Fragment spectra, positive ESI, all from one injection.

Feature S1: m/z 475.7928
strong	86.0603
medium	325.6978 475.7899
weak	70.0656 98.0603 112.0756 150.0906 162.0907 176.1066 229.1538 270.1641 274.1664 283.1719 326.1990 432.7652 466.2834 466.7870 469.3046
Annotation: Small ions: 98.0603 C5H8NO+, 86.0603 C4H8NO+, 70.0656 C4H8N+. Energy setting: 30.

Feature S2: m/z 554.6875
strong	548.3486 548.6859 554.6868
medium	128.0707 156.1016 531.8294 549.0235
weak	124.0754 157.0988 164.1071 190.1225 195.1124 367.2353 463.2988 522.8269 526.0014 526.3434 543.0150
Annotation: Small ions: 164.1071 C10H14NO+, 128.0707 C6H10NO2+. Energy setting: 30.

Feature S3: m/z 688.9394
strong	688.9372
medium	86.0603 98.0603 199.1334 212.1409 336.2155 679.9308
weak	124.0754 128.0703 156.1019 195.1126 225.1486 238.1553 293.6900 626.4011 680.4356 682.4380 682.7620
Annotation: Small ions: 98.0603 C5H8NO+, 86.0603 C4H8NO+. Energy setting: 30.

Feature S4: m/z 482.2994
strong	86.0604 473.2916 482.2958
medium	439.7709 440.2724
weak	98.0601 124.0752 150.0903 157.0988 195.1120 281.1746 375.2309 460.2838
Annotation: Small ions: 98.0601 C5H8NO+, 86.0604 C4H8NO+. Energy setting: 30.

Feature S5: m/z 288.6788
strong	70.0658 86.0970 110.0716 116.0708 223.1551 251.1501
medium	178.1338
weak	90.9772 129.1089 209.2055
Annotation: Small ions: 86.0970 C5H12N+, 70.0658 C4H8N+. Often a marker: 86.0970 (leucine or isoleucine immonium), 70.0658 (proline immonium); isomers are possible. Energy setting: 30.

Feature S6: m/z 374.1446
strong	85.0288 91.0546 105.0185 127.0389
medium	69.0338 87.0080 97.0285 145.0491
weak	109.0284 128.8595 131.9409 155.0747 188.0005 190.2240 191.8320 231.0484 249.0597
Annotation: [M+NH4]+ of C16H20O9; a weak lead is O=C(O)CC(=O)OCC1OC(OCc2ccccc2)C(O)C(O)C1O or something close to it. Likely class: Organooxygen compounds. Confidence 0.54. Energy setting: 30.
Fragment ions: 69.0338 C4H5O+; 85.0288 C4H5O2+; 87.0080 C3H3O3+; 91.0546 C7H7+; 97.0285 C5H5O2+; 105.0185 C3H5O4+; 109.0284 C6H5O2+; 127.0389 C6H7O3+; 145.0491 C6H9O4+
Ranked candidates for C16H20O9 [M+NH4]+: 0.54 O=C(O)CC(=O)OCC1OC(OCc2ccccc2)C(O)C(O)C1O; 0.46 other

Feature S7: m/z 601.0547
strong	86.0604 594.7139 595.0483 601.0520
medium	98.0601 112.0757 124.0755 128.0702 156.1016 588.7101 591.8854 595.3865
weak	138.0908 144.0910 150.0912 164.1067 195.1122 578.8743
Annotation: Small ions: 112.0757 C6H10NO+, 98.0601 C5H8NO+, 86.0604 C4H8NO+. Energy setting: 30.

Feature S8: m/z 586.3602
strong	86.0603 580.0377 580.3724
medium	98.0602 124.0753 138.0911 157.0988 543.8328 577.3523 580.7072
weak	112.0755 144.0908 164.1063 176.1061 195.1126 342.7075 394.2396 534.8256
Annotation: Small ions: 98.0602 C5H8NO+, 86.0603 C4H8NO+. Energy setting: 30.

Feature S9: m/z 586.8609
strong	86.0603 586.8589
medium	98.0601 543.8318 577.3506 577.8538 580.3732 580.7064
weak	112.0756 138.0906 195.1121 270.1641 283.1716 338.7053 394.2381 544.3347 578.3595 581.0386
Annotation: Small ions: 112.0756 C6H10NO+, 98.0601 C5H8NO+, 86.0603 C4H8NO+. Energy setting: 30.

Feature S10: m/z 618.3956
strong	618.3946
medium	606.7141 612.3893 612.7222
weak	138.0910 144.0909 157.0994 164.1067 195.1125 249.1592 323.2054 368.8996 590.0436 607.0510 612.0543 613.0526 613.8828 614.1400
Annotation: No confident match or formula. Energy setting: 30.

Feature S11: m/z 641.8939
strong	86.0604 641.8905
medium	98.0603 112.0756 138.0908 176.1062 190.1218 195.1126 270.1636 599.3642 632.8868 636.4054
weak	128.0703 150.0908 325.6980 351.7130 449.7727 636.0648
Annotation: Small ions: 98.0603 C5H8NO+, 86.0604 C4H8NO+. Energy setting: 30.

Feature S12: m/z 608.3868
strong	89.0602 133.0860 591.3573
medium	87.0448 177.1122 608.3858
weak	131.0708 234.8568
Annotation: [M+NH4]+ of C26H54O14, probably HO-PEG13-OH, OCCOCCOCCOCCOCCOCCOCCOCCOCCOCCOCCOCCOCCO. Likely class: Organooxygen compounds. Confidence 0.77. Energy setting: 30.
Fragment ions: 87.0448 C4H7O2+; 89.0602 C4H9O2+ (*CCOCCO); 131.0708 C6H11O3+; 133.0860 C6H13O3+ (*CCOCCOCCO); 177.1122 C8H17O4+ (*CCOCCOCCOCCO); 608.3858 precursor
Ranked candidates for C26H54O14 [M+NH4]+: 0.77 HO-PEG13-OH, OCCOCCOCCOCCOCCOCCOCCOCCOCCOCCOCCOCCOCCO; 0.23 other

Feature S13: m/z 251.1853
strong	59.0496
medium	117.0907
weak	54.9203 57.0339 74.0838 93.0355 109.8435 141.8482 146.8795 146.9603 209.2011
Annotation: Tentatively Tetrapropylene glycol, CC(O)COC(C)COC(C)COC(C)CO (C12H26O5, [M+H]+). Likely class: Organooxygen compounds. Confidence 0.52. Energy setting: 30.
Fragment ions: 57.0339 C3H5O+; 59.0496 C3H7O+; 117.0907 C6H13O2+
Ranked candidates for C12H26O5 [M+H]+: 0.52 Tetrapropylene glycol, CC(O)COC(C)COC(C)COC(C)CO; 0.07 CC(O)COCC(C)OC(C)COCC(C)O; 0.06 1-[2-[2-(2-hydroxypropoxy)propoxy]propoxy]propan-2-ol, CC(O)COCC(C)OCC(C)OCC(C)O; 0.04 3-[3-[3-(3-hydroxypropoxy)propoxy]propoxy]propan-1-ol, OCCCOCCCOCCCOCCCO; 0.31 other

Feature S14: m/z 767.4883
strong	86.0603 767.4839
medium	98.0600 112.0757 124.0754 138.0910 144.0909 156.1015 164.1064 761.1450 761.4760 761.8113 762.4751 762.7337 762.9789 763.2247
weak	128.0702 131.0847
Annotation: Small ions: 112.0757 C6H10NO+, 98.0600 C5H8NO+, 86.0603 C4H8NO+. Energy setting: 30.

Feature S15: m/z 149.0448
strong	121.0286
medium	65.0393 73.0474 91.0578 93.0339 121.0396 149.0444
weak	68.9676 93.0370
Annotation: Small ions: 121.0396 C6H5N2O+. Energy setting: 30.

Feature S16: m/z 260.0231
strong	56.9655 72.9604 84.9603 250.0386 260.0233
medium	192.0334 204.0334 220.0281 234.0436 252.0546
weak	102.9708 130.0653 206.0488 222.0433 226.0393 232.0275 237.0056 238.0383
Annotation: Likely calcium adduct ion: CaC11H10NO4+. Confidence 0.79. Energy setting: 30.

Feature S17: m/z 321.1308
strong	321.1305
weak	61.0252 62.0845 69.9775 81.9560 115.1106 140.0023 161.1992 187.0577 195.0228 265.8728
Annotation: Ion formula C15H22NaO6+; adduct and structure open. This ion alone may not settle the call. Energy setting: 30.

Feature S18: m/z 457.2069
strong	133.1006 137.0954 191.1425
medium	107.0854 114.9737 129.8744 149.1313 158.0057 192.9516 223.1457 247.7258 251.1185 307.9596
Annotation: Neutral losses: C12H20O10 to 133.1006. Small ions: 107.0854 C8H11+. Energy setting: 30.

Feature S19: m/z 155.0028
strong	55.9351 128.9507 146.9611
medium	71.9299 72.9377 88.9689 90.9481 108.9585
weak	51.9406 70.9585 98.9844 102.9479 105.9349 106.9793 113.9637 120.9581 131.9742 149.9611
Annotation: Reads as inorganic or metal-containing ion. Confidence 0.80. Energy setting: 30.

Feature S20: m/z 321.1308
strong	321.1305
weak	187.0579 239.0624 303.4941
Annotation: Ion formula C15H22NaO6+; adduct and structure open. This ion alone may not settle the call. Energy setting: 30.

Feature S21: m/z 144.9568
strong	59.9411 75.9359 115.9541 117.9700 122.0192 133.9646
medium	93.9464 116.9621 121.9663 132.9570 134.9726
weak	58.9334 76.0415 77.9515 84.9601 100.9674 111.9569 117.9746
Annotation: Reads as inorganic or metal-containing ion. Confidence 0.80. Energy setting: 30.

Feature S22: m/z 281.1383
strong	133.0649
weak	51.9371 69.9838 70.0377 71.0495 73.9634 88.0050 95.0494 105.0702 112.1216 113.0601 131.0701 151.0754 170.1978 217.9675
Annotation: Ion C15H21O5+, likely [M+H]+ of C15H20O5; structure open. Confidence 0.86. Energy setting: 30.
Fragment ions: 133.0649 C9H9O+

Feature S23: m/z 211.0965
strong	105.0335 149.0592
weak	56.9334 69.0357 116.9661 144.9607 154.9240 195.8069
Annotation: Best ion formula, uncertain: C11H15O4+. This spectrum alone may not be enough to confirm it. Confidence 0.72. Energy setting: 30.
Fragment ions: 105.0335 C7H5O+; 149.0592 C9H9O2+ loss of C2H6O2
Ranked candidates for C11H14O4 [M+H]+: 0.51 2-(2-Hydroxyethoxy)ethyl benzoate, O=C(OCCOCCO)c1ccccc1; 0.49 other

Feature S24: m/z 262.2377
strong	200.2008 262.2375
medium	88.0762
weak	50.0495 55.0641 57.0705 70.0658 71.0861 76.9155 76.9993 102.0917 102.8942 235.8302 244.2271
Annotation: [M+H]+ of C14H31NO3, probably 2-[2-(2-hydroxyethoxy)ethyl-octylamino]ethanol, CCCCCCCCN(CCO)CCOCCO. Likely class: Organonitrogen compounds. Confidence 0.70. Energy setting: 30.
Fragment ions: 57.0705 C4H9+ (*CCCC); 70.0658 C4H8N+; 71.0861 C5H11+ (*CCCCC); 88.0762 C4H10NO+; 102.0917 C5H12NO+; 200.2008 C12H26NO+ (*CCN(CCO)CCCCCCCC); 244.2271 C14H30NO2+ loss of H2O; 262.2375 precursor
Ranked candidates for C14H31NO3 [M+H]+: 0.70 2-[2-(2-hydroxyethoxy)ethyl-octylamino]ethanol, CCCCCCCCN(CCO)CCOCCO; 0.30 other

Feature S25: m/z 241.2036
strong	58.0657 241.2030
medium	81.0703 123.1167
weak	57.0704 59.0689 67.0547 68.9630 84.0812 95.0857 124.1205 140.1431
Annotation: Small ions: 84.0812 C5H10N+, 58.0657 C3H8N+. Energy setting: 30.
